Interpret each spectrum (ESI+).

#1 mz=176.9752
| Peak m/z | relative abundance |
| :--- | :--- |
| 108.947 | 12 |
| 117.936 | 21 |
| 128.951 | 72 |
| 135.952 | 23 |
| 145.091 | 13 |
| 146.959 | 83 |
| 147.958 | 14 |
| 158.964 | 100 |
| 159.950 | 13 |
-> Likely inorganic or metal-containing ion. Confidence 0.80. Observed at 4.1 min.

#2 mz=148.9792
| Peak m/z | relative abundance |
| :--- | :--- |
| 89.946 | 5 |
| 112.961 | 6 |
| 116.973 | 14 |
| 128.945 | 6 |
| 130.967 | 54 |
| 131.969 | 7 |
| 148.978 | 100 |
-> Likely inorganic or metal-containing ion. Confidence 0.80. Observed at 4.1 min.

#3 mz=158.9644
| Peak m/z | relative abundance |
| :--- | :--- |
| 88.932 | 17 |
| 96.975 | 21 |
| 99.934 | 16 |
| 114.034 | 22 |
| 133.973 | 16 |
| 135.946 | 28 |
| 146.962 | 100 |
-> Likely inorganic or metal-containing ion. A better scan would help confirm this. Confidence 0.55. Observed at 3.9 min.

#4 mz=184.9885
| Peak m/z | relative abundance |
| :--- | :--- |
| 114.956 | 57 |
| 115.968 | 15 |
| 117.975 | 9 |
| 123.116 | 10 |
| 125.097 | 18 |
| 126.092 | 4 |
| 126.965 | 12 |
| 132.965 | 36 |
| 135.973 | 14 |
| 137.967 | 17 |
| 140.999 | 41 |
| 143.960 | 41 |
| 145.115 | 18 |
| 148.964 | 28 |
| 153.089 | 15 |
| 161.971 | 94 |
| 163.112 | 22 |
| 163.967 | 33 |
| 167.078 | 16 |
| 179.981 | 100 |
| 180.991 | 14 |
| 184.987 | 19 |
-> Likely inorganic or metal-containing ion. Confidence 0.80. Observed at 3.9 min.

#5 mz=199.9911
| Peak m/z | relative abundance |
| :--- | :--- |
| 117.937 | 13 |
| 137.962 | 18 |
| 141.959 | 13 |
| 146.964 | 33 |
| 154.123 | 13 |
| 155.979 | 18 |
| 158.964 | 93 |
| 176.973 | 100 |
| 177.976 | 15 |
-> Likely inorganic or metal-containing ion. Confidence 0.80. Observed at 4.0 min.

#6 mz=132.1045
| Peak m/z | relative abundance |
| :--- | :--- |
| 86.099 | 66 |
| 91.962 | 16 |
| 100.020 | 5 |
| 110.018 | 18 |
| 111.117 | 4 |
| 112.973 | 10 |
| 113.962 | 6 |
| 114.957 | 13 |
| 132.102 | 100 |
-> Neutral losses: CH2O2 to 86.099. By mass alone: 86.099 C5H12N+. Often a marker: 86.099 (leucine or isoleucine immonium); isomers are possible. Observed at 3.9 min.

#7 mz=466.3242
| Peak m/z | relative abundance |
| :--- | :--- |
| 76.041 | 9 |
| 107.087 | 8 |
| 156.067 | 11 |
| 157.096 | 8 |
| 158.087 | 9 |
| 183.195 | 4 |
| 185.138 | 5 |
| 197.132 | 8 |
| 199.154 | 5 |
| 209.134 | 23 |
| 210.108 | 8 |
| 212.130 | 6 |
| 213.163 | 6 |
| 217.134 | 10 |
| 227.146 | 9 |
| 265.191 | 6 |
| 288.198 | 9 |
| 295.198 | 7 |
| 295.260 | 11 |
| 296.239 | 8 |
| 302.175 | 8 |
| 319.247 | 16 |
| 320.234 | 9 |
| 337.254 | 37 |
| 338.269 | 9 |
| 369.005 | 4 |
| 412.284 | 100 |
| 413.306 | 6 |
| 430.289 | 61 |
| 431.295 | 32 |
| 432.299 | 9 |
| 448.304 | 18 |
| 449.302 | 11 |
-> Tentatively glycocholic acid, CC(CCC(=O)NCC(=O)O)C1CCC2C3C(O)CC4CC(O)CCC4(C)C3CC(O)C12C or a related isomer (C26H43NO6, [M+H]+). Likely class: Steroids and steroid derivatives. Confidence 0.58. Observed at 4.3 min.
Peaks: 76.041 C2H6NO2+; 107.087 C8H11+; 156.067 C7H10NO3+; 197.132 C15H17+; 209.134 C16H17+; 212.130 C11H18NO3+; 213.163 C16H21+; 227.146 C16H19O+; 288.198 C18H26NO2+ loss of C8H18O4; 319.247 C17H35O5+ loss of C9H9NO; 337.254 C24H33O+ loss of C2H11NO5; 338.269 C20H36NO3+ loss of C6H8O3; 412.284 C26H38NO3+ loss of 3 H2O; 448.304 C26H42NO5+ loss of H2O

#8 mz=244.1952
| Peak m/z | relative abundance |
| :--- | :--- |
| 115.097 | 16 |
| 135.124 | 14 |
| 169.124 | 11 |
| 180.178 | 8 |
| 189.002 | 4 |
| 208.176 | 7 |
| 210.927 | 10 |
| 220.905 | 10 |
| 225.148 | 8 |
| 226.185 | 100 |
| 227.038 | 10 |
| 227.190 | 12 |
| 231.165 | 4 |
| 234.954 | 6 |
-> Composition C13H26NO3+; not identified further. A better scan would help confirm this. Observed at 4.1 min.

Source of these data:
Organism: Homo sapiens
Mass spectrometer: maXis
Preparation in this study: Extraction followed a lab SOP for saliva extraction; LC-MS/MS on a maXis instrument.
Study design: Cultures of human cells and their media were analysed by LC-MS on a maXis instrument.
Material: cell culture
Method: maXis
Title: Human cell cultures
